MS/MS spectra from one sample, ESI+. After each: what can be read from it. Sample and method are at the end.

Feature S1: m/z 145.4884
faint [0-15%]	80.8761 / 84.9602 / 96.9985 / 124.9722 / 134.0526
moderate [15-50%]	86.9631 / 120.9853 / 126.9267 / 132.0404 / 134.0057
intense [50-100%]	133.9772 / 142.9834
Likely inorganic or metal-containing ion. This scan alone may not settle the call. RT = 4.6 min

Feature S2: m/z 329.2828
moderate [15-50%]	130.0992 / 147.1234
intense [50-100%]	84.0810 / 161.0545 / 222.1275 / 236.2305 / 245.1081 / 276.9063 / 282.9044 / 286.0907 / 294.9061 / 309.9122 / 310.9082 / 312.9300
Tentative composition C18H37N2O3+. This scan alone may not settle the call. Some main peaks are unassigned, so the spectrum may be mixed. RT = 4.6 min

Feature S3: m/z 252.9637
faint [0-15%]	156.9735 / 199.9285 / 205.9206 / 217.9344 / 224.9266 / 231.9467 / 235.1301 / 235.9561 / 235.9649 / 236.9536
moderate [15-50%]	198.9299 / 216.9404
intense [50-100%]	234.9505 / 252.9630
Likely inorganic or metal-containing ion. RT = 4.6 min

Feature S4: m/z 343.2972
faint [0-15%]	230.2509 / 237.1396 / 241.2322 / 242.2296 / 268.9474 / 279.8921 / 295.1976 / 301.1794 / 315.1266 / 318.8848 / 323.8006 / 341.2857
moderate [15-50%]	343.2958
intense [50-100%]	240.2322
Tentative composition C19H39N2O3+. RT = 4.7 min.
Peaks: 240.2322 = C15H30NO+; 343.2958 = precursor

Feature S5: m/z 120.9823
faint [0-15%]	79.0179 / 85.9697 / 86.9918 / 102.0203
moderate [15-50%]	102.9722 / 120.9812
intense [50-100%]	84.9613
Likely inorganic or metal-containing ion. This scan alone may not settle the call. RT = 4.7 min

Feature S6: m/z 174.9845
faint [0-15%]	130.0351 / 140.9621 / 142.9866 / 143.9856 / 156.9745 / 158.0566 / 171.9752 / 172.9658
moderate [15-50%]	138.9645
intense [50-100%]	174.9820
Likely inorganic or metal-containing ion. This scan alone may not settle the call. RT = 4.7 min

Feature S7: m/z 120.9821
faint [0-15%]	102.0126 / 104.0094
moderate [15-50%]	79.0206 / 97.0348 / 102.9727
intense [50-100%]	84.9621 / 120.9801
Likely inorganic or metal-containing ion. This scan alone may not settle the call. RT = 4.8 min

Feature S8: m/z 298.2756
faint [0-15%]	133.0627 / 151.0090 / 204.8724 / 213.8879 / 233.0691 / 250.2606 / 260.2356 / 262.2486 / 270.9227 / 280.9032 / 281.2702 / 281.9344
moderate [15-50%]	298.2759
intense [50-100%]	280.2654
Likely formula C18H35NO2 ([M+H]+, ion C18H36NO2+). RT = 4.8 min.
Candidates for C18H35NO2 [M+H]+, with the chance of each: 35% Cassine, CC(=O)CCCCCCCCCCC1CCC(O)C(C)N1; 6% 2-aminooctadeca-1,4-diene-1,3-diol, CCCCCCCCCCCCCC=CC(O)C(N)=CO; 59% other
Peaks: 280.2654 = C18H34NO+ loss of H2O; 298.2759 = precursor

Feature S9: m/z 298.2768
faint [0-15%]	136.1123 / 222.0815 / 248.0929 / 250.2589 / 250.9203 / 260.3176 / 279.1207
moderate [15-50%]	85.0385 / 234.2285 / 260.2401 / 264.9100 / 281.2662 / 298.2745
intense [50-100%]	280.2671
Composition C18H36NO2+; not identified further. This scan alone may not settle the call. RT = 4.8 min

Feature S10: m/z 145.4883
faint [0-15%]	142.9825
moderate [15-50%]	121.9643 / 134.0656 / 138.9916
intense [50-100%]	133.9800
Likely inorganic or metal-containing ion. This scan alone may not settle the call. RT = 4.8 min

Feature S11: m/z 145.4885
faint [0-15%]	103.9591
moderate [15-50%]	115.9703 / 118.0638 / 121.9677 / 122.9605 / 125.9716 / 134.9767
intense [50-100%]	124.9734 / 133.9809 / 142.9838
Likely inorganic or metal-containing ion. RT = 4.9 min

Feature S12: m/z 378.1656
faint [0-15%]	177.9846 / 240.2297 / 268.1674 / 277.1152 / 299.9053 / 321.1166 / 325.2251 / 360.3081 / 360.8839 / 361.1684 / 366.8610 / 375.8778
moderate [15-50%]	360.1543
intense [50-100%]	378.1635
[M+H]+ of C21H25ClFNO2; best candidate, uncertain: Reduced haloperidol, OC(CCCN1CCC(O)(c2ccc(Cl)cc2)CC1)c1ccc(F)cc1. RT = 4.9 min.
Candidates for C21H25ClFNO2 [M+H]+, with the chance of each: 61% Reduced haloperidol, OC(CCCN1CCC(O)(c2ccc(Cl)cc2)CC1)c1ccc(F)cc1; 39% other
Peaks: 268.1674 = C18H22NO+; 277.1152 = C17H19ClF+; 360.1543 = C21H24ClFNO+ loss of H2O; 378.1635 = precursor

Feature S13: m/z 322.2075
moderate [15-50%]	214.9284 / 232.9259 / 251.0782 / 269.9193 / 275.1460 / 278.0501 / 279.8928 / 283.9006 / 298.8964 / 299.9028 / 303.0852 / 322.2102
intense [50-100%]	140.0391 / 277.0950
Tentative composition C15H32NO4S+. This scan alone may not settle the call. Some main peaks are unassigned, so the spectrum may be mixed. RT = 5.0 min

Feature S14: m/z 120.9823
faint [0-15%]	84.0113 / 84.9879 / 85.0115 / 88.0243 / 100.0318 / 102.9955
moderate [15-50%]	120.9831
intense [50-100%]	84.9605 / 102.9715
Likely inorganic or metal-containing ion. This scan alone may not settle the call. RT = 5.0 min

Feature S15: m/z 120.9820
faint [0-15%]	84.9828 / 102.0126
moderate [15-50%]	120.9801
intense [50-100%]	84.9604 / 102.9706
Likely inorganic or metal-containing ion. This scan alone may not settle the call. RT = 5.0 min

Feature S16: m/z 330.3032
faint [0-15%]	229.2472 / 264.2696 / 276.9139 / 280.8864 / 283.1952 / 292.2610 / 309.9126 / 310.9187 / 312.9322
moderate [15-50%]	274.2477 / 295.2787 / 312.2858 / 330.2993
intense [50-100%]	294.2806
Tentative composition C19H40NO3+. This scan alone may not settle the call. RT = 5.0 min.
Peaks: 264.2696 = C18H34N+ loss of CH6O3; 294.2806 = C19H36NO+ loss of 2 H2O; 330.2993 = precursor

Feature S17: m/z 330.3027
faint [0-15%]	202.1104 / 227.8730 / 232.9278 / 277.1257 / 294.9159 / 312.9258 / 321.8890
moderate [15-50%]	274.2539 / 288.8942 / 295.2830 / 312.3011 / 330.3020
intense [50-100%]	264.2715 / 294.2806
Tentative composition C19H40NO3+. This scan alone may not settle the call. RT = 5.0 min.
Peaks: 264.2715 = C18H34N+ loss of CH6O3; 294.2806 = C19H36NO+ loss of 2 H2O; 330.3020 = precursor

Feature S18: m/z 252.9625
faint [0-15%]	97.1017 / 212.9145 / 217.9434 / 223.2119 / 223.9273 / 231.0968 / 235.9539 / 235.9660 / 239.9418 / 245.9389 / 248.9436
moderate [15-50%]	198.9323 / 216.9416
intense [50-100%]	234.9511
Likely inorganic or metal-containing ion. RT = 5.0 min

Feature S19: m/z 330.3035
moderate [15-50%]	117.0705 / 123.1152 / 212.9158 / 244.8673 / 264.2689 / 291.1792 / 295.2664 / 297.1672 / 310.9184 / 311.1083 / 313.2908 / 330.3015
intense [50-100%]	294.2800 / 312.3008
Tentative composition C19H40NO3+. This scan alone may not settle the call. Some main peaks are unassigned, so the spectrum may be mixed. RT = 5.0 min

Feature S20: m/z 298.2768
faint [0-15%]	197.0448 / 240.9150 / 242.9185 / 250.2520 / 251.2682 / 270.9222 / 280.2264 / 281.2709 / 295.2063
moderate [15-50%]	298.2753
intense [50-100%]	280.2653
Tentative composition C18H36NO2+. RT = 5.1 min.
Peaks: 250.2520 = C17H32N+ loss of CH4O2; 280.2653 = C18H34NO+ loss of H2O; 298.2753 = precursor

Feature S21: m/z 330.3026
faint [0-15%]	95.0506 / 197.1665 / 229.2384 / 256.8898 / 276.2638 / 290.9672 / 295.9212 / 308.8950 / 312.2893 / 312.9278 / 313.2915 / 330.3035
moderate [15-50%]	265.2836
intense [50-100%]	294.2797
Tentative composition C19H40NO3+. RT = 5.1 min.
Peaks: 95.0506 = C6H7O+; 294.2797 = C19H36NO+ loss of 2 H2O; 312.2893 = C19H38NO2+ loss of H2O; 330.3035 = precursor

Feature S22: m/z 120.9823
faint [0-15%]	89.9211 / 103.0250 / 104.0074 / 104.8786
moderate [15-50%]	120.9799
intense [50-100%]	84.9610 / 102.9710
Likely inorganic or metal-containing ion. This scan alone may not settle the call. RT = 5.2 min

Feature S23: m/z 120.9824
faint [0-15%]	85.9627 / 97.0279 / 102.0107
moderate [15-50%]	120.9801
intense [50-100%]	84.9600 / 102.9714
Likely inorganic or metal-containing ion. This scan alone may not settle the call. RT = 5.2 min

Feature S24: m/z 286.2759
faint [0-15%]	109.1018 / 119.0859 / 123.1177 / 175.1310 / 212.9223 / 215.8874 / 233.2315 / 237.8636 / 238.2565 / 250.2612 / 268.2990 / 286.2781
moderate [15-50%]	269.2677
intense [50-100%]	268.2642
Composition C17H36NO2+; not identified further. This scan alone may not settle the call. RT = 5.2 min.
Peaks: 109.1018 = C8H13+; 119.0859 = C9H11+; 268.2642 = C17H34NO+ loss of H2O

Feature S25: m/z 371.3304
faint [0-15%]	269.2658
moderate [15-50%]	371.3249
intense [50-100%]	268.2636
Tentative composition C21H43N2O3+. RT = 5.2 min.
Peaks: 268.2636 = C17H34NO+; 371.3249 = precursor

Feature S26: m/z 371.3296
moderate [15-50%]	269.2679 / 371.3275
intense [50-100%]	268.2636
Tentative composition C21H43N2O3+. RT = 5.2 min.
Peaks: 268.2636 = C17H34NO+; 371.3275 = precursor

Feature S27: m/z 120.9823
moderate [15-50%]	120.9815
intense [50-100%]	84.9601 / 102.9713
Likely inorganic or metal-containing ion. This scan alone may not settle the call. RT = 5.2 min

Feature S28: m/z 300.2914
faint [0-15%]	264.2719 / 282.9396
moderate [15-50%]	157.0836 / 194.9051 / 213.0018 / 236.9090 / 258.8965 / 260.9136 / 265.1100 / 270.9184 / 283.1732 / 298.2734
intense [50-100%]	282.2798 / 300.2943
Precursor loses H2O to 282.2798, 2 H2O to 264.2719. No formula scored well. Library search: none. RT = 5.3 min

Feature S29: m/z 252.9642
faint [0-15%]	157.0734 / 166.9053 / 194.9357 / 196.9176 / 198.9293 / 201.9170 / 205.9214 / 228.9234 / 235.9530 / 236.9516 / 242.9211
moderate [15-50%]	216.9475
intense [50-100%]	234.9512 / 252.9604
Likely inorganic or metal-containing ion. RT = 5.3 min

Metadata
Source: Homo sapiens
Mass spectrometer: maXis
Material: facial skin swab
Method: C18 reverse phase, ESI positive, maXis
Clinical group: healthy
Extract: ethanol-water 1:1
Project: Shiseido skin samples
Keywords: skin, beauty products
Accession: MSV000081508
